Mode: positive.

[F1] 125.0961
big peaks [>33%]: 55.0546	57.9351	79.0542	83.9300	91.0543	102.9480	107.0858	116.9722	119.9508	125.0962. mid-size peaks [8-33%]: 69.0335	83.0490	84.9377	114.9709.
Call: Best ion formula, uncertain: C8H13O+. Some main peaks are unassigned, so the spectrum may be mixed.

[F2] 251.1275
big peaks [>33%]: 98.9842	209.1172 [C12H17O3+]. mid-size peaks [8-33%]: 57.0702 [C4H9+]	67.0544 [C5H7+]	79.0541 [C6H7+]	81.0700 [C6H9+]	91.0544 [C7H7+]	93.0699 [C7H9+]	95.0856 [C7H11+]	97.0648 [C6H9O+]	107.0855 [C8H11+]	135.0441 [C8H7O2+]	139.0391 [C7H7O3+]	153.0547 [C8H9O3+].
Call: Ion C14H19O4+, likely [M+H]+ of C14H18O4; structure open.

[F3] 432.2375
big peaks [>33%]: 105.0699 [C8H9+]. mid-size peaks [8-33%]: 69.0337 [C4H5O+]	93.0700 [C7H9+]	121.0649 [C8H9O+]. small peaks [<8%]: 79.0542 [C6H7+]	83.0491	91.0543	95.0492	129.0546	195.0868 [C7H15O6+].
Call: Best ion formula, uncertain: C24H34NO6+.

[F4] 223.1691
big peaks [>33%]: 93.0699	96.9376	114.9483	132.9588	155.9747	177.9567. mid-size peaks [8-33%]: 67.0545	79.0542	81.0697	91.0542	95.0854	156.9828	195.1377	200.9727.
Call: The ion is C14H23O2+. Some main peaks are unassigned, so the spectrum may be mixed.

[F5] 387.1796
big peaks [>33%]: 105.0700 [C8H9+]. mid-size peaks [8-33%]: 79.0544 [C6H7+]. small peaks [<8%]: 68.9651	68.9788	95.0492	103.0544 [C8H7+]	105.0451.
Call: Best ion formula, uncertain: C22H27O6+.

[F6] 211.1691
big peaks [>33%]: 55.0546 [C4H7+]	67.0544 [C5H7+]	71.0492 [C4H7O+]	81.0700 [C6H9+]	95.0854 [C7H11+]	99.0438 [C5H7O2+]	109.1013 [C8H13+]. mid-size peaks [8-33%]: 69.0700 [C5H9+]	79.0544 [C6H7+]	83.0856 [C6H11+]	91.0541 [C7H7+]	93.0699 [C7H9+]	111.0443 [C6H7O2+]	195.1754.
Call: A weak lead: FA 13:1;O, C13H24O3, [M+H-H2O]+.

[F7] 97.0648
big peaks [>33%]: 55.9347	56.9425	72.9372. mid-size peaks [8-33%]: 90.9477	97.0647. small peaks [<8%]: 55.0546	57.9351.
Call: Best ion formula, uncertain: C6H9O+. The call may need more than this one scan. Some main peaks are unassigned, so the spectrum may be mixed.

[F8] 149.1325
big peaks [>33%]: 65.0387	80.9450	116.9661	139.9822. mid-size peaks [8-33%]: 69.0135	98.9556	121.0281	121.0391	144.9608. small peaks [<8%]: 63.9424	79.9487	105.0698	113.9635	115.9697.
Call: Best ion formula, uncertain: C11H17+. The call may need more than this one scan. Some main peaks are unassigned, so the spectrum may be mixed.

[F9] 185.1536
big peaks [>33%]: 55.0546 [C4H7+]	56.9425	67.0543 [C5H7+]	69.0700 [C5H9+]	71.0493 [C4H7O+]	79.0544 [C6H7+]	81.0699 [C6H9+]	85.0285 [C4H5O2+]	93.0698 [C7H9+]	109.1011 [C8H13+]	113.9634	117.9795	131.9742. mid-size peaks [8-33%]: 83.0856 [C6H11+].
Call: Ion C11H21O2+, likely [M+H]+ of C11H20O2; structure open.

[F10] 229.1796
big peaks [>33%]: 55.0546 [C4H7+]	83.0856 [C6H11+]	101.0598 [C5H9O2+]. mid-size peaks [8-33%]: 57.0704 [C4H9+]	67.0545 [C5H7+]	83.0492 [C5H7O+]	95.0856 [C7H11+]	111.0445 [C6H7O2+]	129.0546 [C6H9O3+]	195.1041	195.1383 [C12H19O2+]	195.1742. small peaks [<8%]: 62.0603	109.1015 [C8H13+].
Call: Ion C13H25O3+, likely [M+H]+ of C13H24O3; structure open.
Candidates for C13H24O3 [M+H]+, with the chance of each: menthyl lactate, CC1CCC(C(C)C)C(OC(=O)C(C)O)C1, p=0.35; 8-hydroxyoctyl 2-methylbut-2-enoate, CC=C(C)C(=O)OCCCCCCCCO, p=0.17; 1-hydroxyoctyl 3-methylbut-2-enoate, CCCCCCCC(O)OC(=O)C=C(C)C, p=0.04; none of these, p=0.44

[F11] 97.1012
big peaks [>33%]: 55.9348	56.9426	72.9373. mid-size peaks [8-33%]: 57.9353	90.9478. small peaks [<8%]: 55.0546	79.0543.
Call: Best ion formula, uncertain: C7H13+. The call may need more than this one scan. Some main peaks are unassigned, so the spectrum may be mixed.

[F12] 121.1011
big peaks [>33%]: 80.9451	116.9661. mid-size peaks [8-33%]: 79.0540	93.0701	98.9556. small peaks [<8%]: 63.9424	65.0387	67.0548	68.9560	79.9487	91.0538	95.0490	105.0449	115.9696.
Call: Best ion formula, uncertain: C9H13+. The call may need more than this one scan. Some main peaks are unassigned, so the spectrum may be mixed.

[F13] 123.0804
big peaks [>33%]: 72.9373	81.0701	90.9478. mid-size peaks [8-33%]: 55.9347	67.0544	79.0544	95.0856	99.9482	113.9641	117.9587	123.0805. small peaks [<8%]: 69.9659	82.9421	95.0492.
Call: Ion C8H11O+, likely [M+H]+ of C8H10O; structure open. Some main peaks are unassigned, so the spectrum may be mixed.

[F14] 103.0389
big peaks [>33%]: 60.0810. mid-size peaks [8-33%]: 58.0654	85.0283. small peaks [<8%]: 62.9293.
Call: Best ion formula, uncertain: C4H7O3+. The call may need more than this one scan. Some main peaks are unassigned, so the spectrum may be mixed.

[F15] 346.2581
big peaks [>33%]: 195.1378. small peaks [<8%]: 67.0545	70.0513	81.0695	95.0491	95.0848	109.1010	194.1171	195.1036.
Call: Fragments with one fitting formula: 95.0491 C6H7O+, 67.0545 C5H7+. Formula candidates: C18H36NO5+ (score 0.20, explains 52%).
